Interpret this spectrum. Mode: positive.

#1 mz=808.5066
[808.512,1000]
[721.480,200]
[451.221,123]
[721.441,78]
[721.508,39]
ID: Ion formula probably C42H76NNaO10P+. This ion alone may not settle the call. (p = 0.70). RT 6.4 min.

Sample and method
Material: lipid standards
Run type: standard
Method: positive ion mode
Title: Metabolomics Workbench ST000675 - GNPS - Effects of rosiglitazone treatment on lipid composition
